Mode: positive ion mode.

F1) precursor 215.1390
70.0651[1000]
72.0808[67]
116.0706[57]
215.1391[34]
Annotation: [M+H]+ of C10H18N2O3; probably H-Pro-Val-OH, CC(C)C(NC(=O)C1CCCN1)C(=O)O or a near isomer. Class: Carboxylic acids and derivatives. Confidence 0.78. RT = 5.2 min Energy setting: 50.
Possible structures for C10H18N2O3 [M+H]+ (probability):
78% H-Pro-Val-OH, CC(C)C(NC(=O)C1CCCN1)C(=O)O
22% none of these

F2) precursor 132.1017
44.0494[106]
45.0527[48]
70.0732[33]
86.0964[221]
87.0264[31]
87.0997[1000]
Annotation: Mass differences fit CH2O2 to 86.0964. Peaks explained: 86.0964 C5H12N+, 44.0494 C2H6N+. Composition C6H14NO2+; not identified further. May be an in-source fragment. Some main peaks are unassigned, so the spectrum may be mixed. RT = 5.1 min Energy setting: 50.

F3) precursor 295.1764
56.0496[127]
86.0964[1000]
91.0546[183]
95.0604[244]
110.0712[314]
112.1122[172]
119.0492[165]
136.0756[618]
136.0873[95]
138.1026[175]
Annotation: Best ion formula, uncertain: C14H23N4O3+. This spectrum alone may not be enough to confirm it. Confidence 0.75. The spectrum may be mixed. RT = 5.2 min Energy setting: 50.

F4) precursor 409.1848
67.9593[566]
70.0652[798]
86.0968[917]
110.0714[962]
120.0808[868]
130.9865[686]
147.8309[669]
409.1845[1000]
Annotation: C17H30KN4O5+; most likely C17H30N4O5 as [M+K]+. No structure assigned. This ion alone may not settle the call. Confidence 0.81. RT = 5.2 min Energy setting: 50.

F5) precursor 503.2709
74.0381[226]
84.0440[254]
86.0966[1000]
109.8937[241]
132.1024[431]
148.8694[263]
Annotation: Best ion formula, uncertain: C22H39N4O9+. Confidence 0.74. RT = 5.2 min Energy setting: 50.

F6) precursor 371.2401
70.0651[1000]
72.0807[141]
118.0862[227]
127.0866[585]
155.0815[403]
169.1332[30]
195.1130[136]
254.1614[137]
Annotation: Low-mass fragments fit 155.0815 C7H11N2O2+, 127.0866 C6H11N2O+, 118.0862 C5H12NO2+, 72.0807 C4H10N+, 70.0651 C4H8N+. Candidate ion formulas, none certain: C16H31N6O4+ (100% of fragment height). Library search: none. The spectrum may be mixed. RT = 5.2 min Energy setting: 50.

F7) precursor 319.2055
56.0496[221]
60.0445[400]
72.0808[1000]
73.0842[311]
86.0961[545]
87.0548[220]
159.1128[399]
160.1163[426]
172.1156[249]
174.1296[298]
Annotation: C14H28N3O5+; most likely C14H27N3O5 as [M+H]+. No structure assigned. Class: Carboxylic acids and derivatives. The selected precursor is its M+1 isotope peak. Confidence 0.93. RT = 5.2 min Energy setting: 50.

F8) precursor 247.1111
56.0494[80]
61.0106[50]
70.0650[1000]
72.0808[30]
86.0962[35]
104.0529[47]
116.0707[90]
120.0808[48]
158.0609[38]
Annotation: Assigned ions: 116.0707 C5H10NO2+, 70.0650 C4H8N+. [M+H]+ of C10H18N2O3S; probably Methionylproline, CSCCC(N)C(=O)N1CCCC1C(=O)O or a near isomer. Class: Carboxylic acids and derivatives. Confidence 0.73. RT = 5.2 min Energy setting: 50.
Possible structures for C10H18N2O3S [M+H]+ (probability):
73% Methionylproline, CSCCC(N)C(=O)N1CCCC1C(=O)O
4% Prolyl-Methionine, CSCCC(NC(=O)C1CCCN1)C(=O)O
23% none of these

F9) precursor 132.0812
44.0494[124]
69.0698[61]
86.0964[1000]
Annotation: Best ion formula, uncertain: C9H10N+. May be an in-source fragment. Some main peaks are unassigned, so the spectrum may be mixed. The spectrum may be mixed. RT = 5.2 min Energy setting: 50.

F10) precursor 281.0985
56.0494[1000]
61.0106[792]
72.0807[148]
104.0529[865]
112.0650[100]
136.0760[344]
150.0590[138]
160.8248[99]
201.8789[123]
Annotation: [M+H]+ of C10H20N2O3S2; probably H-met-met-oh, CSCCC(N)C(=O)NC(CCSC)C(=O)O or a near isomer. Class: Carboxylic acids and derivatives. Confidence 0.73. RT = 5.2 min Energy setting: 50.
Possible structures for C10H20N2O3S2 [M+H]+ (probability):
73% H-met-met-oh, CSCCC(N)C(=O)NC(CCSC)C(=O)O
27% none of these

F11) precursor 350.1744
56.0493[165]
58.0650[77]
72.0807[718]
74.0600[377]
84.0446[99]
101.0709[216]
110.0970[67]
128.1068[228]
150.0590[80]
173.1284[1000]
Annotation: [M+H]+ of C14H27N3O5S; a weak lead is Thr-Val-Met, CSCCC(NC(=O)C(NC(=O)C(N)C(C)O)C(C)C)C(=O)O or something close to it. Class: Carboxylic acids and derivatives. Confidence 0.68. RT = 5.2 min Energy setting: 50.
Possible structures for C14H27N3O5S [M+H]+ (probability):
68% Thr-Val-Met, CSCCC(NC(=O)C(NC(=O)C(N)C(C)O)C(C)C)C(=O)O
5% Val-Thr-Met, CSCCC(NC(=O)C(NC(=O)C(N)C(C)C)C(C)O)C(=O)O
27% none of these

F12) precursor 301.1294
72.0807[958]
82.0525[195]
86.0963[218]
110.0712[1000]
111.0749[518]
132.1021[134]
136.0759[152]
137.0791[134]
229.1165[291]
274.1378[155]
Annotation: C15H17N4O3+; most likely C15H16N4O3 as [M+H]+. No structure assigned. Class: Carboxylic acids and derivatives. This scan alone may not settle the call. Confidence 0.86. RT = 5.2 min Energy setting: 50.
Possible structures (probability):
17% O=C1NC(Cc2cnc[nH]2)C(=O)NC1Cc1ccc(O)cc1 as [M+H]+ (in silico)
5% YH dipeptide, NC(Cc1ccc(O)cc1)C(=O)NC(Cc1cnc[nH]1)C(=O)O as [M+H-H2O]+
78% none of these

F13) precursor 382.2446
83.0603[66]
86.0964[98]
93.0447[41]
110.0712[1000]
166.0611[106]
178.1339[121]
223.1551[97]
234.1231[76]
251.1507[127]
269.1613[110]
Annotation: [M+H]+ of C18H31N5O4; a weak lead is CCC(C)C(N)C(=O)NC(Cc1cnc[nH]1)C(=O)NC(CC(C)C)C(=O)O or something close to it. Class: Polypeptides. Confidence 0.53. RT = 5.2 min Energy setting: 50.
Possible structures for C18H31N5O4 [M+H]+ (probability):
15% CC(C)CC(N)C(=O)NC(Cc1cnc[nH]1)C(=O)NC(CC(C)C)C(=O)O
9% CCC(C)C(NC(=O)C(Cc1cnc[nH]1)NC(=O)C(N)CC(C)C)C(=O)O
5% CCC(C)C(N)C(=O)NC(Cc1cnc[nH]1)C(=O)NC(CC(C)C)C(=O)O
4% CCC(C)C(N)C(=O)NC(Cc1cnc[nH]1)C(=O)NC(C(=O)O)C(C)CC
67% none of these

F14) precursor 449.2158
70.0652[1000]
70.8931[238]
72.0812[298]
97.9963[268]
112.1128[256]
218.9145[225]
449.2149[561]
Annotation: [M+K]+ of C20H34N4O5; probably CC(C)C(N)C(=O)NC(C(=O)N1CCCC1C(=O)N1CCCC1C(=O)O)C(C)C or a near isomer. Class: Polypeptides. This ion alone may not settle the call. Confidence 0.76. RT = 5.2 min Energy setting: 50.

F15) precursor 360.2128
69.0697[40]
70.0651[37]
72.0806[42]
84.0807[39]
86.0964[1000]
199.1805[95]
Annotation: C16H30N3O6+; most likely C16H29N3O6 as [M+H]+. No structure assigned. Confidence 0.98. RT = 5.2 min Energy setting: 50.
Possible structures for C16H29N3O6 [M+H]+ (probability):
11% Ile-Ile-Asp, CCC(C)C(N)C(=O)NC(C(=O)NC(CC(=O)O)C(=O)O)C(C)CC
9% Ile-Leu-Asp, CCC(C)C(N)C(=O)NC(CC(C)C)C(=O)NC(CC(=O)O)C(=O)O
8% Leu-Ile-Asp, CCC(C)C(NC(=O)C(N)CC(C)C)C(=O)NC(CC(=O)O)C(=O)O
6% Leu-Leu-Asp, CC(C)CC(N)C(=O)NC(CC(C)C)C(=O)NC(CC(=O)O)C(=O)O
66% none of these

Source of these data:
Organism: Escherichia coli
Mass spectrometer: Thermo Orbitrap Exploris 240
Sample metadata: material: culture supernatant; dose: 4x MIC; time: 2 h; strain: clinical isolate
Title: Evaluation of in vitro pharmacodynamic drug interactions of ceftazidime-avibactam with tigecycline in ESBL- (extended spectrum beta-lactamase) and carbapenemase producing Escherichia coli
